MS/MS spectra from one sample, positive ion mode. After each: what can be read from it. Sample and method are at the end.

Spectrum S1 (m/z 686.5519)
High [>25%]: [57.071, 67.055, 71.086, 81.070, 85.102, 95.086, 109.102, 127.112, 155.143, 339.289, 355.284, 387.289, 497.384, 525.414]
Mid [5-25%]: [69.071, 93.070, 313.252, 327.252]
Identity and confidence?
Best ion formula, uncertain: C39H76NO8+. The call may need more than this one scan. (p = 0.75). It comes off at 10.4 min.
Assigned peaks: m/z 57.071 C4H9+; m/z 67.055 C5H7+; m/z 69.071 C5H9+; m/z 71.086 C5H11+; m/z 81.070 C6H9+; m/z 85.102 C6H13+; m/z 93.070 C7H9+; m/z 95.086 C7H11+; m/z 109.102 C8H13+; m/z 127.112 C8H15O+; m/z 155.143 C10H19O+; m/z 313.252 C22H33O+; m/z 327.252 C19H35O4+; m/z 339.289 C21H39O3+; m/z 355.284 C21H39O4+; m/z 497.384 C29H53O6+; m/z 525.414 C31H57O6+

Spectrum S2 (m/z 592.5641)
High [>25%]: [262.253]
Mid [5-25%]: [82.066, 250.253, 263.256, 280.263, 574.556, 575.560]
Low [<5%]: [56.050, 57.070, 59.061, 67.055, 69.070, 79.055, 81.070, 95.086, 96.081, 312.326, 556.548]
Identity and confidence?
A weak lead: Cer 38:2;O2, C38H73NO3, [M+H]+. (p = 0.62). It comes off at 10.6 min.
Assigned peaks: m/z 82.066 C5H8N+; m/z 250.253 C17H32N+; m/z 262.253 C18H32N+; m/z 280.263 C18H34NO+; m/z 556.548 C38H70NO+ (loss of 2 H2O); m/z 574.556 C38H72NO2+ (loss of H2O)

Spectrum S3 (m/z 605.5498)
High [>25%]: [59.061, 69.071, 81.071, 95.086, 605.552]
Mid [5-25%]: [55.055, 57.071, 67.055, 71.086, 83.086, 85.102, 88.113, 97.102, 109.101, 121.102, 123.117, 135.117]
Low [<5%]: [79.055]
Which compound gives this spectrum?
Composition C39H73O4+; not identified further. Class: Glycerolipids. (p = 1.00). It comes off at 10.6 min.
Assigned peaks: m/z 55.055 C4H7+; m/z 57.071 C4H9+; m/z 67.055 C5H7+; m/z 69.071 C5H9+; m/z 71.086 C5H11+; m/z 79.055 C6H7+; m/z 81.071 C6H9+; m/z 83.086 C6H11+; m/z 85.102 C6H13+; m/z 95.086 C7H11+; m/z 97.102 C7H13+; m/z 109.101 C8H13+; m/z 121.102 C9H13+; m/z 123.117 C9H15+; m/z 135.117 C10H15+; m/z 605.552 C39H73O4+ (precursor)

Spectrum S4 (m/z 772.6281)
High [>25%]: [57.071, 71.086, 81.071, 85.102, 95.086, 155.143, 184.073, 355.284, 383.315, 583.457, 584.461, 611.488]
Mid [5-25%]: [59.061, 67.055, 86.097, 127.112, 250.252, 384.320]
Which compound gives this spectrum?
By mass alone: 95.086 C7H11+, 86.097 C5H12N+, 85.102 C6H13+, 81.071 C6H9+, 71.086 C5H11+, 67.055 C5H7+, 59.061 C2H7N2+, 57.071 C4H9+. It comes off at 10.9 min.

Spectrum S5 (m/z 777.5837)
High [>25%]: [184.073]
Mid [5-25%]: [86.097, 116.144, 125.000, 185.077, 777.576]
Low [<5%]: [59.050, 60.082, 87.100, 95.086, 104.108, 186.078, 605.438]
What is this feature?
By mass alone: 116.144 C7H18N+, 86.097 C5H12N+. It comes off at 10.9 min.

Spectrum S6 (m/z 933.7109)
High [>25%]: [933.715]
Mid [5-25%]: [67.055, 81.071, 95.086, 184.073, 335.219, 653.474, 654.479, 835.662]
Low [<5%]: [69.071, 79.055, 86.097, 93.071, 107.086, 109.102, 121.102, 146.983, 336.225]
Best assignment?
By mass alone: 121.102 C9H13+, 109.102 C8H13+, 107.086 C8H11+, 95.086 C7H11+, 93.071 C7H9+, 86.097 C5H12N+, 81.071 C6H9+, 79.055 C6H7+, 69.071 C5H9+, 67.055 C5H7+. It comes off at 11.0 min.

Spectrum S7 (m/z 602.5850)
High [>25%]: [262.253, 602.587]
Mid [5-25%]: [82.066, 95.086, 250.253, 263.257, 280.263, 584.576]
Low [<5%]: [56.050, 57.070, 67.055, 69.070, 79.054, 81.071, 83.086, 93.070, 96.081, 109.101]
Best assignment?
A weak lead: Cer 40:2;O2, C40H77NO3, [M+H-H2O]+. (p = 0.66). It comes off at 11.1 min.
Assigned peaks: m/z 81.071 C6H9+; m/z 82.066 C5H8N+; m/z 95.086 C7H11+; m/z 250.253 C17H32N+; m/z 262.253 C18H32N+; m/z 280.263 C18H34NO+; m/z 584.576 C40H74NO+ (loss of H2O); m/z 602.587 C40H76NO2+ (precursor)

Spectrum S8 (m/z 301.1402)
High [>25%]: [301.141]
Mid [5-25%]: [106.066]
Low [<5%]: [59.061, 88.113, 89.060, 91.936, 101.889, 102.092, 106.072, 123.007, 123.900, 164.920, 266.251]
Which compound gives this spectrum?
Formula candidates: C14H17N6O2+ (score 0.58, explains 63%). The first would be C14H16N6O2 as [M+H]+. Assuming C14H17N6O2+: main product ions: 106.066 C7H8N+, 102.092 C5H12NO+, 59.061 C2H7N2+. It comes off at 11.2 min.

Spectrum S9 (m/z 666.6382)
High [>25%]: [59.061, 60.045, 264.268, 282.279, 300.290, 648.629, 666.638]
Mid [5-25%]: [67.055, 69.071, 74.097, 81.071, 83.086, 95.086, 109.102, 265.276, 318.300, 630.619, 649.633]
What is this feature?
Composition C42H84NO4+; not identified further. (p = 0.92). It comes off at 11.2 min.
Assigned peaks: m/z 60.045 C2H6NO+; m/z 67.055 C5H7+; m/z 69.071 C5H9+; m/z 74.097 C4H12N+; m/z 81.071 C6H9+; m/z 83.086 C6H11+; m/z 95.086 C7H11+; m/z 109.102 C8H13+; m/z 264.268 C18H34N+; m/z 282.279 C18H36NO+; m/z 300.290 C18H38NO2+; m/z 318.300 C18H40NO3+; m/z 630.619 C42H80NO2+ (loss of 2 H2O); m/z 648.629 C42H82NO3+ (loss of H2O); m/z 666.638 C42H84NO4+ (precursor)

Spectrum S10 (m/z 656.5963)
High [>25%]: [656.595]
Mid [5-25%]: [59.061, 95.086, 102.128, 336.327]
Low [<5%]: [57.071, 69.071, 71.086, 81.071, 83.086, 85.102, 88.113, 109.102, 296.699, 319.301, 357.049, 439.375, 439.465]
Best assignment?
Composition C41H79NNaO3+; not identified further. Another ion of the same compound would help confirm this. (p = 0.97). It comes off at 11.3 min.
Assigned peaks: m/z 57.071 C4H9+; m/z 69.071 C5H9+; m/z 71.086 C5H11+; m/z 81.071 C6H9+; m/z 83.086 C6H11+; m/z 85.102 C6H13+; m/z 88.113 C5H14N+; m/z 95.086 C7H11+; m/z 102.128 C6H16N+; m/z 109.102 C8H13+; m/z 319.301 C22H39O+; m/z 656.595 C41H79NNaO3+ (precursor)

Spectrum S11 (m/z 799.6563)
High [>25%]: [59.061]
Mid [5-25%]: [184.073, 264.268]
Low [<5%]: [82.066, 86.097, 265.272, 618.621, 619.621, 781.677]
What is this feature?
Best ion formula, uncertain: C49H87N2O6+. Another ion of the same compound would help confirm this. (p = 0.73). It comes off at 11.3 min.
Assigned peaks: m/z 59.061 C2H7N2+; m/z 184.073 C9H12O4+•; m/z 264.268 C18H34N+

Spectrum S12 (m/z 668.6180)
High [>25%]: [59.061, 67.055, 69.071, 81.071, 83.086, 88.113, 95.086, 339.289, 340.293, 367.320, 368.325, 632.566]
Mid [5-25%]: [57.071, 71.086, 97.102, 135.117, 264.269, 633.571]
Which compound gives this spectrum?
Composition C41H82NO5+; not identified further. (p = 0.99). It comes off at 11.4 min.
Assigned peaks: m/z 57.071 C4H9+; m/z 67.055 C5H7+; m/z 69.071 C5H9+; m/z 71.086 C5H11+; m/z 81.071 C6H9+; m/z 83.086 C6H11+; m/z 95.086 C7H11+; m/z 97.102 C7H13+; m/z 135.117 C10H15+; m/z 264.269 C18H34N+; m/z 339.289 C21H39O3+; m/z 367.320 C23H43O3+

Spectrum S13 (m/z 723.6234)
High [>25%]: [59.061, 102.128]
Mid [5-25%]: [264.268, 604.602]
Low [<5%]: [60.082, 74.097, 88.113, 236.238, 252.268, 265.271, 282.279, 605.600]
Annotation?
Best ion formula, uncertain: C43H83N2O6+. Another ion of the same compound would help confirm this. (p = 0.63). It comes off at 11.4 min.
Assigned peaks: m/z 59.061 C2H7N2+; m/z 74.097 C4H12N+; m/z 102.128 C6H16N+; m/z 264.268 C18H34N+; m/z 604.602 C40H78NO2+

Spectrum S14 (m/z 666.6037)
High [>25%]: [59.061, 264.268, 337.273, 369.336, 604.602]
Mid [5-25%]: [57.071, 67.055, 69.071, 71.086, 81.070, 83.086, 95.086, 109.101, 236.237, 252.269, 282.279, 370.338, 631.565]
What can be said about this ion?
Best ion formula, uncertain: C41H80NO5+. A better scan would help confirm this. (p = 0.88). It comes off at 11.5 min.
Assigned peaks: m/z 57.071 C4H9+; m/z 67.055 C5H7+; m/z 69.071 C5H9+; m/z 71.086 C5H11+; m/z 81.070 C6H9+; m/z 83.086 C6H11+; m/z 95.086 C7H11+; m/z 109.101 C8H13+; m/z 236.237 C16H30N+; m/z 252.269 C17H34N+; m/z 264.268 C18H34N+; m/z 282.279 C18H36NO+; m/z 337.273 C21H37O3+; m/z 369.336 C23H45O3+; m/z 604.602 C40H78NO2+ (loss of CH2O3); m/z 631.565 C41H75O4+ (loss of H2O + NH3)

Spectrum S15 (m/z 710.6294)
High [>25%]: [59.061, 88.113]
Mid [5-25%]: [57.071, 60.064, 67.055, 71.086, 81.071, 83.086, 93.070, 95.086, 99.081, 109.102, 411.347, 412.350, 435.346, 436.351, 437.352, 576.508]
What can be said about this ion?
By mass alone: 109.102 C8H13+, 95.086 C7H11+, 93.070 C7H9+, 88.113 C5H14N+, 83.086 C6H11+, 81.071 C6H9+, 71.086 C5H11+, 67.055 C5H7+, 59.061 C2H7N2+, 57.071 C4H9+. It comes off at 11.5 min.

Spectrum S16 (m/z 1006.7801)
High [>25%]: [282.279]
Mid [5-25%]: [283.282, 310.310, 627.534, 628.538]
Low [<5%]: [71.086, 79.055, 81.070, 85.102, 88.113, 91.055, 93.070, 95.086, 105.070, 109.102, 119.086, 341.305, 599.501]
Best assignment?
Likely formula C59H108NO9P ([M+H]+, ion C59H109NO9P+). Class: Glycerophospholipids. (p = 0.91). It comes off at 11.6 min.
Ranked candidates for C59H108NO9P [M+H]+: CCCCCC=CCC=CCC=CCC=CCCCC(=O)OC(COC(=O)CCCCCCCCCCCCCCCCC)COP(=O)(O)OCCNC(=O)CCCCCCCCCCCCCCC 22%; CCCCCC=CCC=CCC=CCC=CCCCC(=O)OCC(COP(=O)(O)OCCNC(=O)CCCCCCCCCCCCCCC)OC(=O)CCCCCCCCCCCCCCCCC 21%; other 57%
Assigned peaks: m/z 282.279 C18H36NO+; m/z 310.310 C20H40NO+; m/z 341.305 C21H41O3+; m/z 627.534 C41H71O4+

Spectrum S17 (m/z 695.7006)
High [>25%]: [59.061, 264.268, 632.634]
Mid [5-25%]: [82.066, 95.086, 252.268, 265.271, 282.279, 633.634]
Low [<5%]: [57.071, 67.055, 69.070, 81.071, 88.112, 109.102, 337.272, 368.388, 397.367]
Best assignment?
Likely formula C44H87NO3 ([M+NH4]+, ion C44H91N2O3+). (p = 0.74). It comes off at 11.8 min.
Assigned peaks: m/z 59.061 C2H7N2+; m/z 81.071 C6H9+; m/z 82.066 C5H8N+; m/z 88.112 C5H14N+; m/z 95.086 C7H11+; m/z 252.268 C17H34N+; m/z 264.268 C18H34N+; m/z 282.279 C18H36NO+; m/z 632.634 C42H82NO2+ (loss of C2H9NO); m/z 633.634 C41H81N2O2+ (loss of C3H10O)

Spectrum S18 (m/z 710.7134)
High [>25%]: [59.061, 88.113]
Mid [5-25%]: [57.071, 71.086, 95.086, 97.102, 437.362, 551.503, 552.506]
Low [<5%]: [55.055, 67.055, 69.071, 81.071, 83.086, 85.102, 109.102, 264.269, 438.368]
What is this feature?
By mass alone: 97.102 C7H13+, 95.086 C7H11+, 88.113 C5H14N+, 71.086 C5H11+, 59.061 C2H7N2+, 57.071 C4H9+. It comes off at 11.9 min.

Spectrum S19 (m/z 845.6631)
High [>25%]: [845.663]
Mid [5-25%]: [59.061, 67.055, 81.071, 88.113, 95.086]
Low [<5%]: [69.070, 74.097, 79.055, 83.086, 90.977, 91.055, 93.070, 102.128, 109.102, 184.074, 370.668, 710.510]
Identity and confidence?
Composition C53H90NaO6+; not identified further. Another ion of the same compound would help confirm this. (p = 0.97). It comes off at 12.0 min.
Assigned peaks: m/z 67.055 C5H7+; m/z 69.070 C5H9+; m/z 79.055 C6H7+; m/z 81.071 C6H9+; m/z 83.086 C6H11+; m/z 91.055 C7H7+; m/z 93.070 C7H9+; m/z 95.086 C7H11+; m/z 109.102 C8H13+; m/z 184.074 C9H12O4+•; m/z 845.663 C53H90NaO6+ (precursor)

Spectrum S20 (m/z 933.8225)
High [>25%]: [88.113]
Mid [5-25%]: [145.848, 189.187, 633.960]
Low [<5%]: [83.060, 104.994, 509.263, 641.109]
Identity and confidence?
Best ion formula, uncertain: C57H109N2O7+. Another ion of the same compound would help confirm this. (p = 0.83). It comes off at 12.0 min.
Assigned peaks: m/z 88.113 C5H14N+

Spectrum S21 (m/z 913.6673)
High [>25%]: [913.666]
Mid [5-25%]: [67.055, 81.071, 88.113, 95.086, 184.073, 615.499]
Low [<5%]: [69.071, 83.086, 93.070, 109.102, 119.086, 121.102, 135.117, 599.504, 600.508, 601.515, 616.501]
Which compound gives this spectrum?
By mass alone: 135.117 C10H15+, 121.102 C9H13+, 119.086 C9H11+, 109.102 C8H13+, 95.086 C7H11+, 93.070 C7H9+, 88.113 C5H14N+, 83.086 C6H11+, 81.071 C6H9+, 69.071 C5H9+, 67.055 C5H7+. It comes off at 12.1 min.

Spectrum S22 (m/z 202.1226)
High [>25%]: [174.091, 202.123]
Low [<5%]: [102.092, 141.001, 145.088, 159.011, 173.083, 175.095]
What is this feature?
[M+H]+ of C13H15NO; best candidate, uncertain: 6-ethoxy-2,4-dimethylquinoline, CCOc1ccc2nc(C)cc(C)c2c1. (p = 0.66). It comes off at 12.3 min.
Ranked candidates for C13H15NO [M+H]+: 6-ethoxy-2,4-dimethylquinoline, CCOc1ccc2nc(C)cc(C)c2c1 66%; other 34%
Assigned peaks: m/z 174.091 C11H12NO+ (loss of C2H4); m/z 202.123 C13H16NO+ (precursor)

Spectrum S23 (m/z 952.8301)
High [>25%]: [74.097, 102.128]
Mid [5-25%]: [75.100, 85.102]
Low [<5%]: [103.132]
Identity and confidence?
Best ion formula, uncertain: C61H110NO6+. (p = 0.69). It comes off at 12.3 min.
Assigned peaks: m/z 85.102 C6H13+

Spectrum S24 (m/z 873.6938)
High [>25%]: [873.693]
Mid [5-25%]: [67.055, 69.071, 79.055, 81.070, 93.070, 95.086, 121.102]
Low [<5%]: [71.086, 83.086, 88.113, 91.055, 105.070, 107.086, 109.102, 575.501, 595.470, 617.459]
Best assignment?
Best ion formula, uncertain: C55H94NaO6+. It comes off at 12.4 min.
Assigned peaks: m/z 67.055 C5H7+; m/z 69.071 C5H9+; m/z 71.086 C5H11+; m/z 79.055 C6H7+; m/z 81.070 C6H9+; m/z 83.086 C6H11+; m/z 91.055 C7H7+; m/z 93.070 C7H9+; m/z 95.086 C7H11+; m/z 105.070 C8H9+; m/z 107.086 C8H11+; m/z 109.102 C8H13+; m/z 121.102 C9H13+; m/z 575.501 C35H68NaO4+; m/z 595.470 C37H64NaO4+; m/z 617.459 C39H62NaO4+; m/z 873.693 C55H94NaO6+ (precursor)

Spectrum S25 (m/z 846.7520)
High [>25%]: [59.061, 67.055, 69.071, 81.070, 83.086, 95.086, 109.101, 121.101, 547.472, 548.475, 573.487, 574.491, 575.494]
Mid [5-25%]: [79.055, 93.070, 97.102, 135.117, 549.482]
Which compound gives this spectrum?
Best ion formula, uncertain: C53H100NO6+. (p = 0.87). It comes off at 12.4 min.
Assigned peaks: m/z 67.055 C5H7+; m/z 69.071 C5H9+; m/z 79.055 C6H7+; m/z 81.070 C6H9+; m/z 83.086 C6H11+; m/z 93.070 C7H9+; m/z 95.086 C7H11+; m/z 97.102 C7H13+; m/z 109.101 C8H13+; m/z 121.101 C9H13+; m/z 135.117 C10H15+; m/z 547.472 C35H63O4+; m/z 573.487 C37H65O4+

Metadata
Species: Homo sapiens
Extract: chloroform/methanol (2:1)
Material: plasma
Study: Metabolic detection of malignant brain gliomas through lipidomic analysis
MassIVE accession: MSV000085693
